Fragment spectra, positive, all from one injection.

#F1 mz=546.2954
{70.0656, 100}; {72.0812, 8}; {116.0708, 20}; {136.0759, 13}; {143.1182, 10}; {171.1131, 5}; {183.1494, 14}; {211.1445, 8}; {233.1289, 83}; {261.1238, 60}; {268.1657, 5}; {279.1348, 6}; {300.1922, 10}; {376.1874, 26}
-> [M+H]+ of C27H39N5O7; a weak lead is CC(N)C(=O)NC(C(=O)N1CCCC1C(=O)NC(Cc1ccc(O)cc1)C(=O)N1CCCC1C(=O)O)C(C)C or something close to it. Likely class: Polypeptides. Retention 4.1 min.
Candidates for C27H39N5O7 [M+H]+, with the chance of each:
  CC(N)C(=O)NC(C(=O)N1CCCC1C(=O)NC(Cc1ccc(O)cc1)C(=O)N1CCCC1C(=O)O)C(C)C: 0.58
  not listed: 0.42
Peaks:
  70.0656 C4H8N+
  72.0812 C4H10N+
  116.0708 C5H10NO2+
  136.0759 C8H10NO+
  143.1182 C7H15N2O+
  171.1131 C8H15N2O2+
  183.1494 C10H19N2O+
  211.1445 C11H19N2O2+
  233.1289 C13H17N2O2+
  261.1238 C14H17N2O3+
  268.1657 C13H22N3O3+
  279.1348 C14H19N2O4+
  300.1922 C14H26N3O4+
  376.1874 C19H26N3O5+

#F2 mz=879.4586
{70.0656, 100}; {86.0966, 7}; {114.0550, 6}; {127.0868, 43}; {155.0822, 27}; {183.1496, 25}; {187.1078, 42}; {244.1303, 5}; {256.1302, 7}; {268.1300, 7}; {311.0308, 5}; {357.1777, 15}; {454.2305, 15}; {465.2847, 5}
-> Tentative composition C39H63N10O13+. Retention 3.8 min.
Peaks:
  70.0656 C4H8N+
  86.0966 C5H12N+
  114.0550 C5H8NO2+
  127.0868 C6H11N2O+
  155.0822 C7H11N2O2+
  183.1496 C10H19N2O+
  187.1078 C8H15N2O3+

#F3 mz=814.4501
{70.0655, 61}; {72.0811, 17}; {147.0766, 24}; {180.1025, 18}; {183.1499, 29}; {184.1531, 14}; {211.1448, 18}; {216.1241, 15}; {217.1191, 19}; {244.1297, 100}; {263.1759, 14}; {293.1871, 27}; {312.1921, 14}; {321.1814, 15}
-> Fragments with one fitting formula: 147.0766 C5H11N2O3+, 72.0811 C4H10N+, 70.0655 C4H8N+. Possible markers: 70.0655 (proline immonium). Retention 4.2 min.

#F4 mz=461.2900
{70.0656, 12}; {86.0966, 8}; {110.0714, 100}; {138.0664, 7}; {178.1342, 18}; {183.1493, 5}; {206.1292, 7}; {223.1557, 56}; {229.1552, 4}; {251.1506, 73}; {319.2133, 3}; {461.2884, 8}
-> Fragments with one fitting formula: 138.0664 C6H8N3O+, 110.0714 C5H8N3+, 86.0966 C5H12N+, 70.0656 C4H8N+. Possible markers: 110.0714 (histidine immonium). Retention 4.1 min.

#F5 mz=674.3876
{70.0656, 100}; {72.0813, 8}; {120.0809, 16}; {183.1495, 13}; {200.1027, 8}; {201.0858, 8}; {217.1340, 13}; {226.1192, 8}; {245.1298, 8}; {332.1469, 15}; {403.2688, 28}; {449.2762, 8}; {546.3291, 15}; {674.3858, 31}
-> Likely formula C33H51N7O8 ([M+H]+, ion C33H52N7O8+). A better scan would help confirm this. Retention 4.2 min.
Peaks:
  70.0656 C4H8N+
  72.0813 C4H10N+
  120.0809 C8H10N+
  183.1495 C10H19N2O+
  200.1027 C8H14N3O3+
  217.1340 C13H17N2O+
  226.1192 C10H16N3O3+
  245.1298 C14H17N2O2+
  403.2688 C21H39O7+
  449.2762 C23H37N4O5+
  546.3291 C28H44N5O6+
  674.3858 C33H52N7O8+ (precursor)

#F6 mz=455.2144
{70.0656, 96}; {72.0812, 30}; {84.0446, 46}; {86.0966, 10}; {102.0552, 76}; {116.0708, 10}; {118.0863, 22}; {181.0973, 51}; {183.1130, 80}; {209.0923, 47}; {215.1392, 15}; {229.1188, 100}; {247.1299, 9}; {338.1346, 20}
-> Likely formula C20H30N4O8 ([M+H]+, ion C20H31N4O8+). Retention 3.9 min.
Candidates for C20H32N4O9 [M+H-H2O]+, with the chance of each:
  CC(C)C(NC(=O)C(CCC(=O)O)NC(=O)C1CCCN1C(=O)C(N)CCC(=O)O)C(=O)O (in silico): 0.10
  not listed: 0.90
Peaks:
  70.0656 C4H8N+
  72.0812 C4H10N+
  84.0446 C4H6NO+
  86.0966 C5H12N+
  102.0552 C4H8NO2+
  116.0708 C5H10NO2+
  118.0863 C5H12NO2+
  181.0973 C9H13N2O2+
  183.1130 C9H15N2O2+
  209.0923 C10H13N2O3+
  215.1392 C10H19N2O3+
  229.1188 C10H17N2O4+
  247.1299 C10H19N2O5+
  338.1346 C15H20N3O6+

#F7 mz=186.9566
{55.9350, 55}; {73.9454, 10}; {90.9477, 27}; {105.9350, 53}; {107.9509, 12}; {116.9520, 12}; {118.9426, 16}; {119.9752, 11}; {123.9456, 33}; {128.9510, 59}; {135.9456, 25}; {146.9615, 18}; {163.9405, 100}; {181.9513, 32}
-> Likely inorganic or metal-containing ion. Retention 3.8 min.

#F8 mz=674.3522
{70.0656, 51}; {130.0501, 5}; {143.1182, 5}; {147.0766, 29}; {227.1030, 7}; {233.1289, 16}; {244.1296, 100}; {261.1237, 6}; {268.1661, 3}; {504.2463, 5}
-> [M+H]+ of C32H47N7O9; a weak lead is CC(N)C(=O)NC(C(=O)N1CCCC1C(=O)NC(Cc1ccc(O)cc1)C(=O)N1CCCC1C(=O)NC(CCC(N)=O)C(=O)O)C(C)C or something close to it. Likely class: Carboxylic acids and derivatives. Retention 3.7 min.
Candidates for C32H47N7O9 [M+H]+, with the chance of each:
  CC(N)C(=O)NC(C(=O)N1CCCC1C(=O)NC(Cc1ccc(O)cc1)C(=O)N1CCCC1C(=O)NC(CCC(N)=O)C(=O)O)C(C)C: 0.47
  not listed: 0.53
Peaks:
  70.0656 C4H8N+
  130.0501 C5H8NO3+
  143.1182 C7H15N2O+
  147.0766 C5H11N2O3+
  227.1030 C10H15N2O4+
  233.1289 C13H17N2O2+
  244.1296 C10H18N3O4+
  261.1237 C14H17N2O3+
  504.2463 C24H34N5O7+

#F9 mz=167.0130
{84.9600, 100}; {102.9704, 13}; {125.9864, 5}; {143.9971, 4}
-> Likely calcium adduct ion: CaC5H7N2O2+. Retention 3.8 min.

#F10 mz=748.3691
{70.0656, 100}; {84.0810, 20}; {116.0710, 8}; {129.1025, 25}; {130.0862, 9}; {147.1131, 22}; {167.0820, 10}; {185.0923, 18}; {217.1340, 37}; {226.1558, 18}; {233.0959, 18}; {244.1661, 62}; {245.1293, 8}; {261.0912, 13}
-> [M+H]+ of C35H53N7O9S; probably CSCCC(NC(=O)C(N)CCC(=O)O)C(=O)N1CCCC1C(=O)NC(Cc1ccccc1)C(=O)N1CCCC1C(=O)NC(CCCCN)C(=O)O or a near isomer. Likely class: Polypeptides. Retention 4.0 min.
Candidates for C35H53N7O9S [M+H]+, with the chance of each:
  CSCCC(NC(=O)C(N)CCC(=O)O)C(=O)N1CCCC1C(=O)NC(Cc1ccccc1)C(=O)N1CCCC1C(=O)NC(CCCCN)C(=O)O: 0.78
  not listed: 0.22
Peaks:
  70.0656 C4H8N+
  84.0810 C5H10N+
  116.0710 C5H10NO2+
  129.1025 C6H13N2O+
  130.0862 C6H12NO2+
  147.1131 C6H15N2O2+
  167.0820 C8H11N2O2+
  185.0923 C8H13N2O3+
  217.1340 C13H17N2O+
  226.1558 C11H20N3O2+
  244.1661 C11H22N3O3+
  245.1293 C14H17N2O2+

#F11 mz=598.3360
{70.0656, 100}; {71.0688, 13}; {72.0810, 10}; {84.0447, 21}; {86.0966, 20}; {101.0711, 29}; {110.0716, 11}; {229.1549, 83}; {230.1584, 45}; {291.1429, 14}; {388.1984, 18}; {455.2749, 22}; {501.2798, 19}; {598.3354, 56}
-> Tentative composition C28H45N7NaO6+. A better scan would help confirm this. Retention 4.2 min.
Peaks:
  70.0656 C4H8N+
  72.0810 C4H10N+
  84.0447 C4H6NO+
  86.0966 C5H12N+
  101.0711 C4H9N2O+
  110.0716 C5H8N3+
  229.1549 C11H21N2O3+
  230.1584 C7H21N5NaO2+
  291.1429 C12H20N4NaO3+
  388.1984 C19H26N5O4+
  455.2749 C22H36N6NaO3+
  501.2798 C23H38N6NaO5+ (C5H7NO lost)
  598.3354 C28H45N7NaO6+ (precursor)

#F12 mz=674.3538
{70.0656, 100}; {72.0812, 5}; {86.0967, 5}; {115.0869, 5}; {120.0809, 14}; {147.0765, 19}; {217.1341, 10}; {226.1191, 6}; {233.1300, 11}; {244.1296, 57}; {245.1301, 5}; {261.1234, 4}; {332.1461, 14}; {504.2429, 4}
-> [M+H]+ of C32H47N7O9; a weak lead is CC(N)C(=O)NC(C(=O)N1CCCC1C(=O)NC(Cc1ccc(O)cc1)C(=O)N1CCCC1C(=O)NC(CCC(N)=O)C(=O)O)C(C)C or something close to it. Retention 4.1 min.
Candidates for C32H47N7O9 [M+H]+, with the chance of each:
  CC(N)C(=O)NC(C(=O)N1CCCC1C(=O)NC(Cc1ccc(O)cc1)C(=O)N1CCCC1C(=O)NC(CCC(N)=O)C(=O)O)C(C)C: 0.45
  not listed: 0.55
Peaks:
  70.0656 C4H8N+
  72.0812 C4H10N+
  86.0967 C5H12N+
  115.0869 C5H11N2O+
  120.0809 C8H10N+
  147.0765 C5H11N2O3+
  217.1341 C13H17N2O+
  226.1191 C10H16N3O3+
  244.1296 C10H18N3O4+
  504.2429 C19H34N7O9+

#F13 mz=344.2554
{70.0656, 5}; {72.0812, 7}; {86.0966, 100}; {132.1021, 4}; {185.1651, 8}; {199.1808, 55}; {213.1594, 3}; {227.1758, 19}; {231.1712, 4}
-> [M+H]+ of C17H33N3O4; a weak lead is Val-Leu-Ile, CCC(C)C(NC(=O)C(CC(C)C)NC(=O)C(N)C(C)C)C(=O)O or something close to it. Likely class: Polypeptides. Retention 4.1 min.
Peaks:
  70.0656 C4H8N+
  72.0812 C4H10N+
  86.0966 C5H12N+
  132.1021 C6H14NO2+
  185.1651 C10H21N2O+
  199.1808 C11H23N2O+
  227.1758 C12H23N2O2+

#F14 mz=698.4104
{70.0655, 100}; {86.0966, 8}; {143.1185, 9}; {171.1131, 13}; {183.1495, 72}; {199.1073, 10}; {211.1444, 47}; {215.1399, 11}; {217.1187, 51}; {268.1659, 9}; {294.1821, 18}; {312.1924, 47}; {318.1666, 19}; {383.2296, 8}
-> Likely formula C32H55N7O10 ([M+H]+, ion C32H56N7O10+). Retention 3.8 min.
Peaks:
  70.0655 C4H8N+
  86.0966 C5H12N+
  143.1185 C7H15N2O+
  171.1131 C8H15N2O2+
  183.1495 C10H19N2O+
  199.1073 C9H15N2O3+
  211.1444 C11H19N2O2+
  215.1399 C10H19N2O3+
  217.1187 C9H17N2O4+
  268.1659 C13H22N3O3+
  294.1821 C15H24N3O3+
  312.1924 C15H26N3O4+
  318.1666 C13H24N3O6+

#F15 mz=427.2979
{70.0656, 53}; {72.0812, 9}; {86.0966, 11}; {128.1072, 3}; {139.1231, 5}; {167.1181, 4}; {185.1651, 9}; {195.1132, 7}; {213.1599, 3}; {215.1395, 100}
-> Tentative formulas, best first: C26H39N2O3+ 0.17. Fragments with one fitting formula: 86.0966 C5H12N+, 72.0812 C4H10N+, 70.0656 C4H8N+. Possible markers: 70.0656 (proline immonium). Retention 4.1 min.

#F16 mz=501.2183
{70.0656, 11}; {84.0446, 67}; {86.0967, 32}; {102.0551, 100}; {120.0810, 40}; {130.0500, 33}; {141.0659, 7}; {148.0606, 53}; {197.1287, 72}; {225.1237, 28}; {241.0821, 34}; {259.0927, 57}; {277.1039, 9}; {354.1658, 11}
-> Likely formula C21H32N4O10 ([M+H]+, ion C21H33N4O10+). Retention 4.0 min.
Candidates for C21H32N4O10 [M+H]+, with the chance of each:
  CC(C)CC(NC(=O)C1CCC(=O)N1)C(=O)NC(CCC(=O)O)C(=O)NC(CCC(=O)O)C(=O)O (in silico): 0.13
  CCC(C)C(NC(=O)C1CCC(=O)N1)C(=O)NC(CCC(=O)O)C(=O)NC(CCC(=O)O)C(=O)O (in silico): 0.05
  not listed: 0.82
Peaks:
  70.0656 C4H8N+
  84.0446 C4H6NO+
  86.0967 C5H12N+
  102.0551 C4H8NO2+
  120.0810 C8H10N+
  130.0500 C5H8NO3+
  141.0659 C6H9N2O2+
  148.0606 C5H10NO4+
  197.1287 C10H17N2O2+
  225.1237 C11H17N2O3+
  241.0821 C10H13N2O5+
  259.0927 C10H15N2O6+
  277.1039 C10H17N2O7+
  354.1658 C16H24N3O6+

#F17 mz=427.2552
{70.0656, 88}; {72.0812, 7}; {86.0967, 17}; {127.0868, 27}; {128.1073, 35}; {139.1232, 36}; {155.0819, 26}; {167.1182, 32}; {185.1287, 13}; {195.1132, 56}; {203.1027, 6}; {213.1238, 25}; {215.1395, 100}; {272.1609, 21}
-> Likely formula C20H34N4O6 ([M+H]+, ion C20H35N4O6+). Likely class: Polypeptides. Retention 4.2 min.
Candidates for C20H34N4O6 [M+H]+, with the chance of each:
  CC(=O)NC(CC(C)C)C(=O)NCC(=O)N1CCCC1C(=O)NC(C(=O)O)C(C)C (in silico): 0.12
  not listed: 0.88
Peaks:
  70.0656 C4H8N+
  72.0812 C4H10N+
  86.0967 C5H12N+
  127.0868 C6H11N2O+
  128.1073 C7H14NO+
  139.1232 C8H15N2+
  155.0819 C7H11N2O2+
  167.1182 C9H15N2O+
  185.1287 C9H17N2O2+
  195.1132 C10H15N2O2+
  203.1027 C8H15N2O4+
  213.1238 C10H17N2O3+
  215.1395 C10H19N2O3+
  272.1609 C12H22N3O4+

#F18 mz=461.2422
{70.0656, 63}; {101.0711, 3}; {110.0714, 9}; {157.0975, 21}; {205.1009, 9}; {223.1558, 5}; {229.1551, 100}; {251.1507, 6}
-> Tentative composition C20H37N4O6S+. A better scan would help confirm this. Retention 4.0 min.
Peaks:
  70.0656 C4H8N+
  110.0714 C5H8N3+
  157.0975 C7H13N2O2+
  223.1558 C11H19N4O+
  229.1551 C11H21N2O3+
  251.1507 C12H19N4O2+

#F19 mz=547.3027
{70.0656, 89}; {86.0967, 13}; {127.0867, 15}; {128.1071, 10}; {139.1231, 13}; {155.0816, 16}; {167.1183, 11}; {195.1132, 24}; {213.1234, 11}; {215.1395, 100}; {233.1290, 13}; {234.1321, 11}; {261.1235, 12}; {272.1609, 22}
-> Fragments with one fitting formula: 167.1183 C9H15N2O+, 155.0816 C7H11N2O2+, 139.1231 C8H15N2+, 128.1071 C7H14NO+, 127.0867 C6H11N2O+, 86.0967 C5H12N+, 70.0656 C4H8N+. Possible markers: 70.0656 (proline immonium). Retention 4.0 min.

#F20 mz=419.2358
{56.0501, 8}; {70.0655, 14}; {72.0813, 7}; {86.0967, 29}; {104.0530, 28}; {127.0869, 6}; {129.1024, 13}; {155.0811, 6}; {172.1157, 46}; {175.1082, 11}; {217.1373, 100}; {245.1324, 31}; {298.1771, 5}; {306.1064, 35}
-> Fragments with one fitting formula: 129.1024 C6H13N2O+, 127.0869 C6H11N2O+, 86.0967 C5H12N+, 72.0813 C4H10N+, 70.0655 C4H8N+, 56.0501 C3H6N+. Possible markers: 86.0967 (leucine or isoleucine immonium). Retention 4.1 min.

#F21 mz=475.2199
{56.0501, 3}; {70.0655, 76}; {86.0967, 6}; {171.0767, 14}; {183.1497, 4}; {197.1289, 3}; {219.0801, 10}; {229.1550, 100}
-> Tentative formulas, best first: C23H31N4O7+ 0.24. Fragments with one fitting formula: 171.0767 C7H11N2O3+, 86.0967 C5H12N+, 70.0655 C4H8N+. Possible markers: 70.0655 (proline immonium). Retention 3.8 min.

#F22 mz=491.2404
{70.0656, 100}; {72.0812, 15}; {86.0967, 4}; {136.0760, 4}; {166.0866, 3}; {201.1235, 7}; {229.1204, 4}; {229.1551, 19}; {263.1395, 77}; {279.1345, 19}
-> Tentative formulas, best first: C25H35N2O8+ 0.25. Fragments with one fitting formula: 72.0812 C4H10N+, 70.0656 C4H8N+. Possible markers: 70.0656 (proline immonium). Retention 4.2 min.

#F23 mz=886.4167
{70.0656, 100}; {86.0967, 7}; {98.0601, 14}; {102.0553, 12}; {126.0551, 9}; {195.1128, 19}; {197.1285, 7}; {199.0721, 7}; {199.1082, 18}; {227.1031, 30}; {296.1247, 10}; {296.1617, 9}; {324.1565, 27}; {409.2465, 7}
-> Fragments with one fitting formula: 126.0551 C6H8NO2+, 102.0553 C4H8NO2+, 98.0601 C5H8NO+, 86.0967 C5H12N+, 70.0656 C4H8N+. Possible markers: 70.0656 (proline immonium). Retention 3.7 min.

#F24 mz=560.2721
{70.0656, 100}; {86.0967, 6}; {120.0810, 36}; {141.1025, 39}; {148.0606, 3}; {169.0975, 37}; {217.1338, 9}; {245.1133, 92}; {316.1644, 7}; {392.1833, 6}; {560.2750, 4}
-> [M+H]+ of C27H37N5O8; probably CC(N)C(=O)N1CCCC1C(=O)NC(Cc1ccccc1)C(=O)N1CCCC1C(=O)NC(CCC(=O)O)C(=O)O or a near isomer. Likely class: Polypeptides. Retention 4.0 min.
Candidates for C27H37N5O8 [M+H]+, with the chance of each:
  CC(N)C(=O)N1CCCC1C(=O)NC(Cc1ccccc1)C(=O)N1CCCC1C(=O)NC(CCC(=O)O)C(=O)O: 0.77
  not listed: 0.23
Peaks:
  70.0656 C4H8N+
  86.0967 C5H12N+
  120.0810 C8H10N+
  141.1025 C7H13N2O+
  169.0975 C8H13N2O2+
  217.1338 C13H17N2O+
  245.1133 C10H17N2O5+
  392.1833 C19H26N3O6+
  560.2750 C27H38N5O8+ (precursor)

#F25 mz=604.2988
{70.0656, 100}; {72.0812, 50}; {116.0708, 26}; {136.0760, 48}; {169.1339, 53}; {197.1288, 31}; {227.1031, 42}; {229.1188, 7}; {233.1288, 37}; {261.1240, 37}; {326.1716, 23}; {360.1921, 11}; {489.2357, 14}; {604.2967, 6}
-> [M+H]+ of C29H41N5O9; a weak lead is beta-casochemotide-1, CC(C)C(NC(=O)C1CCCN1C(=O)C(N)Cc1ccc(O)cc1)C(=O)NC(CCC(=O)O)C(=O)N1CCCC1C(=O)O or something close to it. Likely class: Polypeptides. Retention 4.0 min.
Candidates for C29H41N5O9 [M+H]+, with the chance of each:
  beta-casochemotide-1, CC(C)C(NC(=O)C1CCCN1C(=O)C(N)Cc1ccc(O)cc1)C(=O)NC(CCC(=O)O)C(=O)N1CCCC1C(=O)O: 0.52
  not listed: 0.48
Peaks:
  70.0656 C4H8N+
  72.0812 C4H10N+
  116.0708 C5H10NO2+
  136.0760 C8H10NO+
  169.1339 C9H17N2O+
  197.1288 C10H17N2O2+
  227.1031 C10H15N2O4+
  229.1188 C10H17N2O4+
  233.1288 C13H17N2O2+
  261.1240 C14H17N2O3+
  326.1716 C15H24N3O5+
  360.1921 C19H26N3O4+
  489.2357 C24H33N4O7+
  604.2967 C29H42N5O9+ (precursor)

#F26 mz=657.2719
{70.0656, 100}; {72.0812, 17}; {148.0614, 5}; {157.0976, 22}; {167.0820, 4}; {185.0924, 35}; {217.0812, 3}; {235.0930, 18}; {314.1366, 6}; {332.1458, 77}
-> Tentative composition C27H41N6O13+. Retention 3.8 min.
Peaks:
  70.0656 C4H8N+
  72.0812 C4H10N+
  157.0976 C7H13N2O2+
  167.0820 C8H11N2O2+
  185.0924 C8H13N2O3+
  235.0930 C8H15N2O6+
  332.1458 C13H22N3O7+

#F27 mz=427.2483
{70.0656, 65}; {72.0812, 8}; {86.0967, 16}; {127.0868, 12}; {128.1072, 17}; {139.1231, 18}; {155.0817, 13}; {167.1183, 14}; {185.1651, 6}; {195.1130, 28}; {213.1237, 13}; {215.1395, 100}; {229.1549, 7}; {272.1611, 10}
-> Fragments with one fitting formula: 167.1183 C9H15N2O+, 155.0817 C7H11N2O2+, 139.1231 C8H15N2+, 128.1072 C7H14NO+, 127.0868 C6H11N2O+, 86.0967 C5H12N+, 72.0812 C4H10N+, 70.0656 C4H8N+. Possible markers: 86.0967 (leucine or isoleucine immonium), 70.0656 (proline immonium). Retention 3.9 min.

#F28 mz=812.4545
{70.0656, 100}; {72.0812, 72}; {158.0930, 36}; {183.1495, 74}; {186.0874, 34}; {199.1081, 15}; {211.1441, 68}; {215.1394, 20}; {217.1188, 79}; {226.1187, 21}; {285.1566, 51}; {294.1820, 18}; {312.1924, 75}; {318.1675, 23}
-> Tentative composition C36H62N9O12+. Retention 4.0 min.
Peaks:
  70.0656 C4H8N+
  72.0812 C4H10N+
  158.0930 C6H12N3O2+
  183.1495 C10H19N2O+
  186.0874 C7H12N3O3+
  199.1081 C9H15N2O3+
  211.1441 C11H19N2O2+
  215.1394 C10H19N2O3+
  217.1188 C9H17N2O4+
  226.1187 C10H16N3O3+
  294.1820 C15H24N3O3+
  312.1924 C15H26N3O4+

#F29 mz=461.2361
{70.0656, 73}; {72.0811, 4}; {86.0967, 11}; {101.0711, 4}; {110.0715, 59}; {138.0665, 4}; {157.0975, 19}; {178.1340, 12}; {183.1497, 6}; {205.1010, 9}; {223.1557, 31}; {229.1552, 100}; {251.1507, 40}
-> Tentative formulas, best first: C18H33N6O8+ 0.33. Fragments with one fitting formula: 157.0975 C7H13N2O2+, 110.0715 C5H8N3+, 86.0967 C5H12N+, 70.0656 C4H8N+. Possible markers: 110.0715 (histidine immonium), 70.0656 (proline immonium). Retention 4.0 min.

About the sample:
Species: Sutterella wadsworthensis
Instrument: Q Exactive
Setting: anaerobic culture
Method: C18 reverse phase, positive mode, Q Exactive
Extract: methanol-water (1:1)
Time: 48 h
Medium: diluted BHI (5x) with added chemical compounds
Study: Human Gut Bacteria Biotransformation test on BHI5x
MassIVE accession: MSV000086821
